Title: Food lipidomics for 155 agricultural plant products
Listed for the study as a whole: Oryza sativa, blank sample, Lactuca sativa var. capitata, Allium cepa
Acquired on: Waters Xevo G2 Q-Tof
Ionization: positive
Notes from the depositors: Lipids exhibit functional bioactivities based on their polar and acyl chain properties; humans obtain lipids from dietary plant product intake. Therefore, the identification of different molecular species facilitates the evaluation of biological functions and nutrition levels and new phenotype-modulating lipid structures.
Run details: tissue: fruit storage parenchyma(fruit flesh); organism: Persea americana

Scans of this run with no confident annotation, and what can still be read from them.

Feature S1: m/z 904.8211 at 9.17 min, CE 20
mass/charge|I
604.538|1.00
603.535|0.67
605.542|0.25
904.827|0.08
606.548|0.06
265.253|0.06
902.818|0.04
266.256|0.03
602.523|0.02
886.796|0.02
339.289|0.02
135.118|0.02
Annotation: Composition C57H108NO6+; not identified further. What was isolated is the M+2 isotope of that ion.

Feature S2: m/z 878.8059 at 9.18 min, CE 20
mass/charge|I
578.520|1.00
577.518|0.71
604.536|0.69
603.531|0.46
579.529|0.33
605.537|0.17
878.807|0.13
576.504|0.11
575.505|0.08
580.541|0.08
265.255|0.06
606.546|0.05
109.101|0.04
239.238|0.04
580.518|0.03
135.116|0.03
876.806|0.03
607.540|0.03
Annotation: Composition C55H106NO6+; not identified further. What was isolated is the M+2 isotope of that ion.

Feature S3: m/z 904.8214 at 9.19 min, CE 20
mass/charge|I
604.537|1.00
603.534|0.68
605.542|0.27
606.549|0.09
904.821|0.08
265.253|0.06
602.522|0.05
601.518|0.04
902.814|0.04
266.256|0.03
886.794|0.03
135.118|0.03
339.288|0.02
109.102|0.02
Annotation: Composition C57H108NO6+; not identified further. What was isolated is the M+2 isotope of that ion.

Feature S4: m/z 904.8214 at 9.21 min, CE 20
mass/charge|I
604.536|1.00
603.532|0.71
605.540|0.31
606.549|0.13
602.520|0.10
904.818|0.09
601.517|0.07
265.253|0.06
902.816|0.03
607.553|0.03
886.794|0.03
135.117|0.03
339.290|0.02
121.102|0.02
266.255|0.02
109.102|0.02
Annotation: Composition C57H108NO6+; not identified further. What was isolated is the M+2 isotope of that ion.

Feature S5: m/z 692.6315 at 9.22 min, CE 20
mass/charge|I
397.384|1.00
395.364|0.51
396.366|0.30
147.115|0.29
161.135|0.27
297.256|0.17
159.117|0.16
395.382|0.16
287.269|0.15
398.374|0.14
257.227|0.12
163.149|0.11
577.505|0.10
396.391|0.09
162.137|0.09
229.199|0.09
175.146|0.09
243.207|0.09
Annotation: Ion C47H82NO2+, likely [M+NH4]+ of C47H78O2; structure open.

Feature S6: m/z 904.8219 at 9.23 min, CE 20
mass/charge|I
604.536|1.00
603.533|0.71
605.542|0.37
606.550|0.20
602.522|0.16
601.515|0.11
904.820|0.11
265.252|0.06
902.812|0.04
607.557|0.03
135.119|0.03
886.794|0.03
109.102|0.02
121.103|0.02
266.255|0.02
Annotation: Composition C57H108NO6+; not identified further. What was isolated is the M+2 isotope of that ion.

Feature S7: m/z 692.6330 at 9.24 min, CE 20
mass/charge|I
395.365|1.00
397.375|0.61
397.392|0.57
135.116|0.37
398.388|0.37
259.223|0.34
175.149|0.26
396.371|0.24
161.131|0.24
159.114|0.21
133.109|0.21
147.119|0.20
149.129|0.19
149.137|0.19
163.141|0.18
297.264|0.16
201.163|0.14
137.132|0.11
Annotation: Ion formula probably C47H82NO2+. Class: Steroids and steroid derivatives. Confidence 0.83.
Peak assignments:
  398.388: C29H50+•
  395.365: C29H47+
  201.163: C15H21+
  175.149: C13H19+
  137.132: C10H17+

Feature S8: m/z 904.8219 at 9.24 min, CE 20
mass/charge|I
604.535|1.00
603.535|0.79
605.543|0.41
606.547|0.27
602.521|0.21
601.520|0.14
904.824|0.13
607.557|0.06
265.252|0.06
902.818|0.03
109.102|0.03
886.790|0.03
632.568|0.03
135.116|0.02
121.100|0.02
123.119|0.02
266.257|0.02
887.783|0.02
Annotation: Composition C57H108NO6+; not identified further. What was isolated is the M+2 isotope of that ion.

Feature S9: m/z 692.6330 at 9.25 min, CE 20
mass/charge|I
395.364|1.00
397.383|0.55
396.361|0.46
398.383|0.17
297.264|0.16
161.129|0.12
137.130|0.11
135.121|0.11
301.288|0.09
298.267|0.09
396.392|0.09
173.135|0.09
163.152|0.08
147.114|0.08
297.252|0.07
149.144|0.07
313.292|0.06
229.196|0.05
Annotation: Composition C47H82NO2+; not identified further.

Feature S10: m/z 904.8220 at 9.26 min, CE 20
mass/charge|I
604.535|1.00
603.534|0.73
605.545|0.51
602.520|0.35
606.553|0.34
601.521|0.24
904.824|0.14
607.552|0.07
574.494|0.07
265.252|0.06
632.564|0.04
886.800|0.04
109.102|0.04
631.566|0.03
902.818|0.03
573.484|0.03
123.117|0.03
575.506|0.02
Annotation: Composition C57H108NO6+; not identified further. What was isolated is the M+2 isotope of that ion.

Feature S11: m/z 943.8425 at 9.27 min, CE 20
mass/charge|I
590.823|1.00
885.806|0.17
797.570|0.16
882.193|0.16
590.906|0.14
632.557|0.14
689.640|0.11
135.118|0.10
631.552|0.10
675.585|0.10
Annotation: Composition C59H111N2O6+; not identified further. This ion alone may not settle the call.

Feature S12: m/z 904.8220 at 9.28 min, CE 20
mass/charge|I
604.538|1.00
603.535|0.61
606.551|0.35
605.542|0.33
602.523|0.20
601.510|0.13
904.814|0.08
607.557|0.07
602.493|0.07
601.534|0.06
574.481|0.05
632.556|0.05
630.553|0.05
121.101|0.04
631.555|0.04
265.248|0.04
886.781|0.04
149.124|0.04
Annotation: Composition C57H108NO6+; not identified further. What was isolated is the M+2 isotope of that ion.

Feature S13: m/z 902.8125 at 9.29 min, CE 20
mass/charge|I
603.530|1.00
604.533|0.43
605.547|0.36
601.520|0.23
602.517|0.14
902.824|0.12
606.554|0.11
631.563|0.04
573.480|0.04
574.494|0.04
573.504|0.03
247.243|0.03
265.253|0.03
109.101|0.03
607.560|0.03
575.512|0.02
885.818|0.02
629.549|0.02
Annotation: Composition C57H108NO6+; not identified further. Class: Glycerolipids. Confidence 1.00.
Peak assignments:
  902.824: precursor
  631.563: C41H75O4+
  605.547: C39H73O4+
  602.517: C38H68NO4+
  601.520: C39H69O4+

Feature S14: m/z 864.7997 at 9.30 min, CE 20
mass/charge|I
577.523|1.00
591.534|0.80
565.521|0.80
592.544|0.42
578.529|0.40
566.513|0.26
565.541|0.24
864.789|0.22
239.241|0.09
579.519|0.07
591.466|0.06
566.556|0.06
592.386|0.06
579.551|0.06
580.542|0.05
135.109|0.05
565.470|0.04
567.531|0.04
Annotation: Composition C54H106NO6+; not identified further. Class: Glycerolipids. This scan alone may not settle the call. Confidence 0.97.
Peak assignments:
  591.534: C38H71O4+
  577.523: C37H69O4+
  566.513: C35H68NO4+
  565.521: C36H69O4+

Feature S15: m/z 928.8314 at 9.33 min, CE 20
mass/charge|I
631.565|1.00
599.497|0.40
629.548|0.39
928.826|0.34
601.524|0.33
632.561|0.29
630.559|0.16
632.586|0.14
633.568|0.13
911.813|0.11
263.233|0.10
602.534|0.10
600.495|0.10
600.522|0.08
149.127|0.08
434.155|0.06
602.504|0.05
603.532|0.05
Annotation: Composition C59H110NO6+; not identified further. Class: Glycerolipids. This scan alone may not settle the call. Confidence 0.97.
Peak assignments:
  928.826: precursor
  632.586: C37H78NO6+
  632.561: C40H74NO4+
  631.565: C41H75O4+
  630.559: C41H74O4+•
  629.548: C41H73O4+
  603.532: C39H71O4+
  602.534: C35H72NO6+
  600.522: C35H70NO6+
  600.495: C38H66NO4+
